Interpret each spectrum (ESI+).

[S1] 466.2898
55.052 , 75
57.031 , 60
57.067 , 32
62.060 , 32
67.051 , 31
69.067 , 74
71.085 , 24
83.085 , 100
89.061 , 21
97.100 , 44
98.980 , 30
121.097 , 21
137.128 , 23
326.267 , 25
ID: Composition C22H45NO7P+; not identified further. A better scan would help confirm this. Some main peaks are unassigned, so the spectrum may be mixed. Retention 133 s.

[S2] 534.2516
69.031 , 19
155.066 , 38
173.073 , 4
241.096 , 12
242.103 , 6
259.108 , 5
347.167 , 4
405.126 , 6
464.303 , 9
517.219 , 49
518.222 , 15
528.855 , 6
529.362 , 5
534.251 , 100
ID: Composition C24H40NO12+; not identified further. A better scan would help confirm this. Retention 135 s.

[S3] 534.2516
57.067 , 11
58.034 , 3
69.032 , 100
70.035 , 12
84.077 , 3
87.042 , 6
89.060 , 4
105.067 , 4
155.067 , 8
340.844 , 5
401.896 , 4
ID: C24H40NO12+; most likely C24H36O12 as [M+NH4]+. No structure assigned. A better scan would help confirm this. Retention 135 s.
Assigned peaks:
69.032 C4H5O+
89.060 C4H9O2+
Possible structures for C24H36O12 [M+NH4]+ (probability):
0.43 CC1CC(=O)OC(C)CC(=O)OC(C)CC(=O)OC(C)CC(=O)OC(C)CC(=O)OC(C)CC(=O)O1
0.57 none of these

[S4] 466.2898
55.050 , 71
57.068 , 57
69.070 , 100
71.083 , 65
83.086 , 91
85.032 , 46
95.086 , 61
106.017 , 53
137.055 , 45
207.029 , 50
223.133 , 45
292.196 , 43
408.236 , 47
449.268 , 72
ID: Composition C22H45NO7P+; not identified further. A better scan would help confirm this. Retention 135 s.

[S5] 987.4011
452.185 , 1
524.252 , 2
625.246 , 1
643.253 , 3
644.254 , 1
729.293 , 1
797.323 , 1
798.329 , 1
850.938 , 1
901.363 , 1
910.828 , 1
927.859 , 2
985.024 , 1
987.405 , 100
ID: C44H68NaO23+; most likely C44H68O23 as [M+Na]+. No structure assigned. Likely class: Carboxylic acids and derivatives. A better scan would help confirm this. Retention 136 s.
Possible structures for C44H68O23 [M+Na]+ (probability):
0.16 CC(O)CC(=O)OC(C)CC(=O)OC(C)CC(=O)OC(C)CC(=O)OC(C)CC(=O)OC(C)CC(=O)OC(C)CC(=O)OC(C)CC(=O)OC(C)CC(=O)OC(C)CC(=O)OC(C)CC(=O)O (in silico)
0.84 none of these

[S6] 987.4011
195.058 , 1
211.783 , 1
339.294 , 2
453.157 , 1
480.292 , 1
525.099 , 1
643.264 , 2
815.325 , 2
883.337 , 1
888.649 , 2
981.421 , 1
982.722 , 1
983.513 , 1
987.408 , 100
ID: Composition C44H68NaO23+; not identified further. A better scan would help confirm this. Retention 136 s.

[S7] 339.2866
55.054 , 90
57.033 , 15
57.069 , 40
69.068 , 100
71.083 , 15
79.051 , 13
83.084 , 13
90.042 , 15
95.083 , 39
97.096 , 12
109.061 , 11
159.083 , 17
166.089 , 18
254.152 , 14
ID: Composition C21H39O3+; not identified further. A better scan would help confirm this. Some main peaks are unassigned, so the spectrum may be mixed. Retention 138 s.

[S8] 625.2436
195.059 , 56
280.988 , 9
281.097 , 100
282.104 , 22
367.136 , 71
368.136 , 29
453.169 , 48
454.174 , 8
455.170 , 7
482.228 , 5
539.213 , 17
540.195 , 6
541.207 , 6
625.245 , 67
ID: [M+Na]+ of C28H42O14; best candidate, uncertain: CC1CC(=O)OC(C)CC(=O)OC(C)CC(=O)OC(C)CC(=O)OC(C)CC(=O)OC(C)CC(=O)OC(C)CC(=O)O1. Likely class: Carboxylic acids and derivatives. Retention 139 s.
Assigned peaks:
280.988 C9H6NaO9+
453.169 C20H30NaO10+ loss of C8H12O4
625.245 C28H42NaO14+ precursor
Possible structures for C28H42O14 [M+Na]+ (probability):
0.58 CC1CC(=O)OC(C)CC(=O)OC(C)CC(=O)OC(C)CC(=O)OC(C)CC(=O)OC(C)CC(=O)OC(C)CC(=O)O1
0.06 CCC1OC(=O)C(CC)OC(=O)C(CC)OC(=O)C(CC)OC(=O)C(CC)OC(=O)C(CC)OC(=O)C(CC)OC1=O
0.36 none of these

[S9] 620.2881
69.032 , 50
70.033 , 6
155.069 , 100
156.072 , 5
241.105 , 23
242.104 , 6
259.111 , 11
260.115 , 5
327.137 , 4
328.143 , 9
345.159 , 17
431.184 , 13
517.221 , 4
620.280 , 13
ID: [M+NH4]+ of C28H42O14; best candidate, uncertain: CC1CC(=O)OC(C)CC(=O)OC(C)CC(=O)OC(C)CC(=O)OC(C)CC(=O)OC(C)CC(=O)OC(C)CC(=O)O1. Retention 140 s.
Assigned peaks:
69.032 C4H5O+
155.069 C8H11O3+
241.105 C12H17O5+
259.111 C19H15O+
327.137 C23H19O2+
Possible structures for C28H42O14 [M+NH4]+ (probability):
0.60 CC1CC(=O)OC(C)CC(=O)OC(C)CC(=O)OC(C)CC(=O)OC(C)CC(=O)OC(C)CC(=O)OC(C)CC(=O)O1
0.40 none of these

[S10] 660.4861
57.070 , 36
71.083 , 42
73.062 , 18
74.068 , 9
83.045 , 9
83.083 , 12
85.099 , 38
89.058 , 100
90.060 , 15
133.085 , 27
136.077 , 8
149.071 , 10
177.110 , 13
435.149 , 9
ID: C32H70NO12+; most likely C32H66O12 as [M+NH4]+. No structure assigned. Likely class: Organooxygen compounds. A better scan would help confirm this. Retention 140 s.
Assigned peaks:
57.070 C4H9+
85.099 C6H13+
89.058 C4H9O2+
133.085 C6H13O3+
177.110 C8H17O4+
Possible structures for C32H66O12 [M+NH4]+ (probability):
0.39 CCCCCCCCCCOCCOCCOCCOCCOCCOCCOCCOCCOCCOCCOCCO
0.03 CC(C)CCCCCCCOCCOCCOCCOCCOCCOCCOCCOCCOCCOCCOCCO
0.58 none of these

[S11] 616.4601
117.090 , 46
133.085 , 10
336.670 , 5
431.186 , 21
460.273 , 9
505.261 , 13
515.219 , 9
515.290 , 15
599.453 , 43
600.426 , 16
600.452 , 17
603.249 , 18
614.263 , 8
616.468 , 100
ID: Ion formula probably C30H66NO11+. A better scan would help confirm this. Retention 141 s.

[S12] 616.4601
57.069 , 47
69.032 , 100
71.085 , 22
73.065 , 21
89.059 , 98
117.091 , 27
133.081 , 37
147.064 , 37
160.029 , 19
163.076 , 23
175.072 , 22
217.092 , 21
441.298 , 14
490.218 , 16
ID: Ion formula probably C30H66NO11+. Likely class: Organooxygen compounds. Retention 141 s.
Assigned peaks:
57.069 C4H9+
69.032 C4H5O+
71.085 C5H11+
73.065 C4H9O+
89.059 C4H9O2+
117.091 C6H13O2+
147.064 C6H11O4+
163.076 C10H11O2+

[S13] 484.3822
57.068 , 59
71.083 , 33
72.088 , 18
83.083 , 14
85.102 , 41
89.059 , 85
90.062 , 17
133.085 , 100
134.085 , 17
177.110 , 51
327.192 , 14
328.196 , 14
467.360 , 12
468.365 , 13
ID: Ion formula probably C24H54NO8+. A better scan would help confirm this. Retention 142 s.
Assigned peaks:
85.102 C6H13+
89.059 C4H9O2+
133.085 C6H13O3+
177.110 C8H17O4+
328.196 C13H30NO8+ loss of C11H24
467.360 C24H51O8+ loss of NH3
Possible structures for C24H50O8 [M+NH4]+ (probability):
0.24 CCCCCCCCCCOCCOCCOCCOCCOCCOCCOCCO
0.76 none of these

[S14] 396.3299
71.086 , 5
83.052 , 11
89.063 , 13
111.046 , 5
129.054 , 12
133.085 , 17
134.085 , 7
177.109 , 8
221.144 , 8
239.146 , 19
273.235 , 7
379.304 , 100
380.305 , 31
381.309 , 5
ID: Tentatively 2-[2-[2-[2-(2-decoxyethoxy)ethoxy]ethoxy]ethoxy]ethanol, CCCCCCCCCCOCCOCCOCCOCCOCCO or a related isomer (C20H42O6, [M+NH4]+). Likely class: Organooxygen compounds. A better scan would help confirm this. Retention 144 s.
Assigned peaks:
71.086 C5H11+
129.054 C6H9O3+
133.085 C6H13O3+
239.146 C10H23O6+ loss of C10H23N
379.304 C20H43O6+ loss of NH3
Possible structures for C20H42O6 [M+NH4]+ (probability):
0.30 2-[2-[2-[2-(2-decoxyethoxy)ethoxy]ethoxy]ethoxy]ethanol, CCCCCCCCCCOCCOCCOCCOCCOCCO
0.70 none of these

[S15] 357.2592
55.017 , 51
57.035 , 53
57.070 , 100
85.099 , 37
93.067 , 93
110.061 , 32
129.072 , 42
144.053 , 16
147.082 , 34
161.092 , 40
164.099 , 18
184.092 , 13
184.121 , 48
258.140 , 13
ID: Ion formula probably C20H37O5+. A better scan would help confirm this. Some main peaks are unassigned, so the spectrum may be mixed. Retention 145 s.

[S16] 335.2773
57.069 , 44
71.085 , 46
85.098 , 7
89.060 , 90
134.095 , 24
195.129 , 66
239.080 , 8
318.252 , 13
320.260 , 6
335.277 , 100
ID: C18H39O5+; most likely C18H38O5 as [M+H]+. No structure assigned. Likely class: Organooxygen compounds. Retention 145 s.
Assigned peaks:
57.069 C4H9+
71.085 C5H11+
335.277 C18H39O5+ precursor
Possible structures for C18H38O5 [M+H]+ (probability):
0.42 2-[2-[2-(2-decoxyethoxy)ethoxy]ethoxy]ethanol, CCCCCCCCCCOCCOCCOCCOCCO
0.09 2-[2-(2-dodecylperoxyethoxy)ethoxy]ethanol, CCCCCCCCCCCCOOCCOCCOCCO
0.49 none of these

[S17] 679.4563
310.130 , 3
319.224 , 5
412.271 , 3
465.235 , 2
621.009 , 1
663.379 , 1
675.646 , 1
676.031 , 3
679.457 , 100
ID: Ion formula probably C33H68NaO12+. This ion alone may not settle the call. Retention 147 s.

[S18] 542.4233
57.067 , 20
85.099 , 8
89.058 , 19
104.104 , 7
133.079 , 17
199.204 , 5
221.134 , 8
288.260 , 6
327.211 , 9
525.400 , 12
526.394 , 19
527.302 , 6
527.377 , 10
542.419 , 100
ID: Ion formula probably C27H60NO9+. Retention 149 s.

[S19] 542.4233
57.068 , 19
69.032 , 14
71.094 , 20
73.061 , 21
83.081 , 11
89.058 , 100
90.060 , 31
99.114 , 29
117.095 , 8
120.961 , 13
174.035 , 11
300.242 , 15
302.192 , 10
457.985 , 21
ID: Ion formula probably C27H60NO9+. Some main peaks are unassigned, so the spectrum may be mixed. Retention 149 s.

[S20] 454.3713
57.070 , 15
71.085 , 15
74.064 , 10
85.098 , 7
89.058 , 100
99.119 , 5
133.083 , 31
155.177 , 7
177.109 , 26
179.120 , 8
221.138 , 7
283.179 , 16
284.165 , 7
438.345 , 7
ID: C23H52NO7+; most likely C23H48O7 as [M+NH4]+. No structure assigned. Likely class: Organooxygen compounds. A better scan would help confirm this. Retention 151 s.
Assigned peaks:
57.070 C4H9+
71.085 C5H11+
89.058 C4H9O2+
155.177 C11H23+
221.138 C10H21O5+
438.345 C22H48NO7+ loss of CH4
Possible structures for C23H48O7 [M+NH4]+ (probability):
0.19 CCCCCCCCCCCOCCOCCOCCOCCOCCOCCO
0.81 none of these

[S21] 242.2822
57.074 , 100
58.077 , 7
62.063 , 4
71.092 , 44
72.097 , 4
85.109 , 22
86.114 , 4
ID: Ion formula probably C16H36N+. Some main peaks are unassigned, so the spectrum may be mixed. Retention 155 s.

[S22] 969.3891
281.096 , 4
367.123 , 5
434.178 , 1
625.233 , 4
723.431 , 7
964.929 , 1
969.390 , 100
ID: C44H66NaO22+; most likely C44H66O22 as [M+Na]+. No structure assigned. A better scan would help confirm this. Retention 156 s.
Possible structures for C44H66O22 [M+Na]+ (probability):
0.13 CC1CC(=O)OC(C)CC(=O)OC(C)CC(=O)OC(C)CC(=O)OC(C)CC(=O)OC(C)CC(=O)OC(C)CC(=O)OC(C)CC(=O)OC(C)CC(=O)OC(C)CC(=O)OC(C)CC(=O)O1 (in silico)
0.87 none of these

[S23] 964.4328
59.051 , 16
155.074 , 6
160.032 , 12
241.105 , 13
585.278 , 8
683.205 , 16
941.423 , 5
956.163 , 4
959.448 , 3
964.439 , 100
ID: Ion formula probably C44H70NO22+. This ion alone may not settle the call. Retention 156 s.

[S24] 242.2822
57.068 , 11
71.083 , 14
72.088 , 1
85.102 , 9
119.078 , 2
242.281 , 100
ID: Composition C16H36N+; not identified further. A better scan would help confirm this. Retention 156 s.

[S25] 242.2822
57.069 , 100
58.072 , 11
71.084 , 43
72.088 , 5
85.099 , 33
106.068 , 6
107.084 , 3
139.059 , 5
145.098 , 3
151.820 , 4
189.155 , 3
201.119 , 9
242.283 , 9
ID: Composition C16H36N+; not identified further. Likely class: Organonitrogen compounds. A better scan would help confirm this. Retention 157 s.
Assigned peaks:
57.069 C4H9+ loss of C12H27N
242.283 C16H36N+ precursor

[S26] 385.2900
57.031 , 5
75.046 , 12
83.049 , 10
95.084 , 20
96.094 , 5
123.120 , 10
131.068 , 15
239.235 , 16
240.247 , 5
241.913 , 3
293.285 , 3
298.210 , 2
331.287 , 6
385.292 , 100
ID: Likely 3,6,9,12-Tetraoxatetracosan-1-ol, CCCCCCCCCCCCOCCOCCOCCOCCO or a close isomer (C20H42O5, [M+Na]+). Likely class: Organooxygen compounds. This ion alone may not settle the call. Retention 160 s.
Assigned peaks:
83.049 C5H7O+
131.068 C6H11O3+
239.235 C16H31O+ loss of C4H11NaO4
293.285 C20H37O+ loss of H5NaO4
385.292 C20H42NaO5+ precursor

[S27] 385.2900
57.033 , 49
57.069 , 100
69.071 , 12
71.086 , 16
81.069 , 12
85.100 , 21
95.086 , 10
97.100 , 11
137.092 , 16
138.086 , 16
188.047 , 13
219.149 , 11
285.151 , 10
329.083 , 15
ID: Tentatively 3,6,9,12-Tetraoxatetracosan-1-ol, CCCCCCCCCCCCOCCOCCOCCOCCO or a related isomer (C20H42O5, [M+Na]+). This ion alone may not settle the call. Retention 160 s.
Assigned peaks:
57.033 C3H5O+
57.069 C4H9+
69.071 C5H9+
71.086 C5H11+
81.069 C6H9+
85.100 C6H13+
95.086 C7H11+
97.100 C7H13+
137.092 C7H14NaO+

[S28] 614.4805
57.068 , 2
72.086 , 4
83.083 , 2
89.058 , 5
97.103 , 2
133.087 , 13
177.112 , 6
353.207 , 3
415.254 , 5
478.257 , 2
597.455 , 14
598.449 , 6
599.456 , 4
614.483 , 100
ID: Ion formula probably C31H68NO10+. Retention 161 s.
Assigned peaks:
57.068 C4H9+
89.058 C4H9O2+
133.087 C6H13O3+
177.112 C8H17O4+
415.254 C18H39O10+ loss of C13H29N
597.455 C31H65O10+ loss of NH3
598.449 C30H64NO10+ loss of CH4
614.483 C31H68NO10+ precursor

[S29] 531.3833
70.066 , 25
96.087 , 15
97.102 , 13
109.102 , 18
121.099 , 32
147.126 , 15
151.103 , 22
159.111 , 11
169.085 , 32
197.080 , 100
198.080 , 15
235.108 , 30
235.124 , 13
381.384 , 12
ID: Small ions: 109.102 C8H13+, 97.102 C7H13+, 70.066 C4H8N+. Retention 164 s.

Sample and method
Species: Antarctic bacteria
Acquired on: Agilent QTOF
Title: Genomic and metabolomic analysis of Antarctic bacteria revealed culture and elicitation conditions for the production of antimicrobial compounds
